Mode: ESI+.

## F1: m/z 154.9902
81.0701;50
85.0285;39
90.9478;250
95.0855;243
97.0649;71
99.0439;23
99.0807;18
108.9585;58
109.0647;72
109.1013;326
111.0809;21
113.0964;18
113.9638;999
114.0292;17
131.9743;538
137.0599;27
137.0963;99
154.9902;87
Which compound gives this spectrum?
Likely iron adduct ion: FeC4H7N2O+. (p = 0.92). Observed at 7.2 min.

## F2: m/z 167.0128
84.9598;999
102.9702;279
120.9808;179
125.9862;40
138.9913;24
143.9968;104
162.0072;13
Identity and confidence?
Likely inorganic or metal-containing ion. (p = 0.80). Observed at 6.9 min.

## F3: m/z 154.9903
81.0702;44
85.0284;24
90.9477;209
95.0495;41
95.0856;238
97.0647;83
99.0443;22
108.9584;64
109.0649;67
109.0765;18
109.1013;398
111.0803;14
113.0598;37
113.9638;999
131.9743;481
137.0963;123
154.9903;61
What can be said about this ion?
Likely iron adduct ion: FeC4H7N2O+. (p = 0.92). Observed at 7.6 min.

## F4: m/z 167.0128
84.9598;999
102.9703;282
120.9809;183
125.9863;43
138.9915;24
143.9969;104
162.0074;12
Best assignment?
Likely inorganic or metal-containing ion. (p = 0.80). Observed at 7.5 min.

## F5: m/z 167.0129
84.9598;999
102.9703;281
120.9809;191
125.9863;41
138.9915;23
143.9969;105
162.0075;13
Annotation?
Likely inorganic or metal-containing ion. (p = 0.80). Observed at 7.1 min.

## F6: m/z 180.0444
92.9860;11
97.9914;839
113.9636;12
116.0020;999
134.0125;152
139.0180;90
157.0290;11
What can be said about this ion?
Likely calcium adduct ion: CaC6H10N3O+. (p = 0.90). Observed at 7.1 min.

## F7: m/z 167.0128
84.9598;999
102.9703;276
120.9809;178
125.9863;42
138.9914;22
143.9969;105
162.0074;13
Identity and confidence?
Likely inorganic or metal-containing ion. (p = 0.80). Observed at 7.2 min.

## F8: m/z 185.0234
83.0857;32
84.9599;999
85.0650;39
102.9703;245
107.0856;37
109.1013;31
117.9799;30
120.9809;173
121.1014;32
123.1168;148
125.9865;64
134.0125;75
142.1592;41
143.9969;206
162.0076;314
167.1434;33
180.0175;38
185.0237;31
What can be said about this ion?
Likely calcium adduct ion: CaC5H9N2O3+. (p = 0.93). Observed at 7.5 min.

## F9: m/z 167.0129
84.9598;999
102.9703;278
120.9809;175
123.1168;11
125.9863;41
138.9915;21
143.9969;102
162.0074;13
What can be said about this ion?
Likely inorganic or metal-containing ion. (p = 0.80). Observed at 7.6 min.

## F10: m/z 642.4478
118.0862;36 <C5H12NO2+>
194.1931;41
352.7670;36
407.8015;40
428.2896;59 <C22H40N2O6+•>
606.3338;40
606.4280;126 <C37H56N3O4+ (2 H2O lost)>
624.4358;153 <C37H58N3O5+ (H2O lost)>
642.4483;999 <precursor>
What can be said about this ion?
Ion formula probably C37H60N3O6+. (p = 0.57). Observed at 7.0 min.
Candidates for C37H59N3O6 [M+H]+, with the chance of each: 46% CCCCCC1C=CC(CCCCCC(C(=O)O)C(O)CCC2(O)CC(CC3=CCNC(N)=C3)CC2(O)Cc2ccc[nH]2)C(O)C1; 54% none of these

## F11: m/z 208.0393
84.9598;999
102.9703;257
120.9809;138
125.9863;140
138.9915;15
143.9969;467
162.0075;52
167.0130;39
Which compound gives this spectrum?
Likely calcium adduct ion: CaC7H10N3O2+. (p = 0.80). Observed at 7.5 min.

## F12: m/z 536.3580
88.0659;30
93.0702;39 <C7H9+>
110.0965;609 <C7H12N+>
171.8957;32
184.9865;34
228.0386;38
392.2058;36 <C21H30NO6+ (C9H20O lost)>
430.3300;43
448.3427;134 <C27H46NO4+ (C3H4O3 lost)>
518.3448;193
536.3585;999 <precursor>
Annotation?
C30H50NO7+; most likely C30H49NO7 as [M+H]+. No structure assigned. (p = 0.72). Observed at 7.5 min.

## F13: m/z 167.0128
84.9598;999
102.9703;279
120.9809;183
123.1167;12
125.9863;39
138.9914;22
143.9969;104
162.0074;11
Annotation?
Likely inorganic or metal-containing ion. (p = 0.80). Observed at 7.4 min.

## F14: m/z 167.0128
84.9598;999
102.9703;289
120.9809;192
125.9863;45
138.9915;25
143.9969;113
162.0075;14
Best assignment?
Likely inorganic or metal-containing ion. (p = 0.80). Observed at 7.7 min.

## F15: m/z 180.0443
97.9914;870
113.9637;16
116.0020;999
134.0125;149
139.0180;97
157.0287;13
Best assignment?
Likely calcium adduct ion: CaC6H10N3O+. (p = 0.90). Observed at 7.5 min.

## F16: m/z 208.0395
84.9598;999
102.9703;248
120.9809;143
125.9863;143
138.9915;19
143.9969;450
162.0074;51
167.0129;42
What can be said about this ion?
Likely calcium adduct ion: CaC7H10N3O2+. (p = 0.80). Observed at 7.6 min.

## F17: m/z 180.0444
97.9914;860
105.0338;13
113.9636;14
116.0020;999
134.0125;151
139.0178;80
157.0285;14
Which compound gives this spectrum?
Likely calcium adduct ion: CaC6H10N3O+. (p = 0.90). Observed at 7.2 min.

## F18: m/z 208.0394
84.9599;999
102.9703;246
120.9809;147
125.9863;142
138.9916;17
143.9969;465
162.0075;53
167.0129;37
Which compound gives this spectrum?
Likely calcium adduct ion: CaC7H10N3O2+. (p = 0.80). Observed at 7.2 min.

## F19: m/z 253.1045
109.1011;41 <C8H13+ (C3H5NaO5 lost)>
115.0755;38
121.0624;427 <C6H10NaO+ (C5H8O4 lost)>
121.1008;51 <C9H13+ (C2H5NaO5 lost)>
123.0416;999 <C5H8NaO2+ (C6H10O3 lost)>
123.0803;80 <C8H11O+ (C3H7NaO4 lost)>
137.0574;586 <C6H10NaO2+ (C5H8O3 lost)>
137.0961;42 <C9H13O+ (C2H5NaO4 lost)>
163.0735;47 <C8H12NaO2+ (C3H6O3 lost)>
164.0813;80
165.0893;132 <C8H14NaO2+ (C3H4O3 lost)>
175.1126;42
177.0901;41 <C11H13O2+ (H5NaO3 lost)>
179.0679;508 <C8H12NaO3+ (C3H6O2 lost)>
181.0846;47 <C8H14NaO3+ (C3H4O2 lost)>
193.1211;39
195.1012;77 <C11H15O3+ (H3NaO2 lost)>
253.1045;265 <precursor>
What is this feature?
Ion formula probably C11H18NaO5+. (p = 0.64). Observed at 7.0 min.

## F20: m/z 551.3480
91.0543;49 <C7H7+>
105.0698;56 <C8H9+>
134.0967;93 <C9H12N+>
136.1121;416 <C9H14N+>
150.0917;66 <C9H12NO+>
152.1072;59 <C9H14NO+>
162.1283;80 <C11H16N+>
234.1495;115 <C14H20NO2+>
285.1969;64 <C18H25N2O+>
303.2071;364 <C18H27N2O2+>
397.2057;52
451.1920;53
453.2746;57 <C27H37N2O4+ (C6H10O lost)>
471.2861;220 <C27H39N2O5+ (C6H8 lost)>
492.2075;59
497.2580;175
533.2335;455
551.3477;999 <precursor>
Which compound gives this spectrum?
Composition C33H47N2O5+; not identified further. A better scan would help confirm this. (p = 0.93). Observed at 7.6 min.

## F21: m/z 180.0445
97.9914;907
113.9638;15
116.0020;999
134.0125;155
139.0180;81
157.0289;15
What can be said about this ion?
Likely calcium adduct ion: CaC6H10N3O+. (p = 0.90). Observed at 7.3 min.

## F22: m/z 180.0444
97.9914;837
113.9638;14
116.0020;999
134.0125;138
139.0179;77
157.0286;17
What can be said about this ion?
Likely calcium adduct ion: CaC6H10N3O+. (p = 0.90). Observed at 7.7 min.

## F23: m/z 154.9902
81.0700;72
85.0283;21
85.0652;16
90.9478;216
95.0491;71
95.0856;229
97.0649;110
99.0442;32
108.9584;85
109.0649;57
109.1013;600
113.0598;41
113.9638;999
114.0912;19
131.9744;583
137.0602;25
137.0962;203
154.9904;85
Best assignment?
Likely iron adduct ion: FeC4H7N2O+. (p = 0.92). Observed at 7.5 min.

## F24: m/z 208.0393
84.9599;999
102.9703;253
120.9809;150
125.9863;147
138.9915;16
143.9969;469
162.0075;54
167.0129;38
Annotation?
Likely calcium adduct ion: CaC7H10N3O2+. (p = 0.80). Observed at 7.1 min.

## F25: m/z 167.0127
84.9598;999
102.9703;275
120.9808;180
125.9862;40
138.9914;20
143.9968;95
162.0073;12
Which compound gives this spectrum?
Likely inorganic or metal-containing ion. (p = 0.80). Observed at 7.0 min.

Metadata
Source given for the study: environmental samples
Acquired on: Q Exactive
Study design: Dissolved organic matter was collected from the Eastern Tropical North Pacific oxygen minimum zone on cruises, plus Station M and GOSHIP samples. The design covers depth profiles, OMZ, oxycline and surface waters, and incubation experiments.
Sample metadata: extract: solid phase extraction (PPL), methanol; setting: oxycline; method: C18 reverse phase, Q Exactive, positive ESI; material: dissolved organic matter from seawater (PPL extract)
Title: Lab ETNP 2017 and 2018
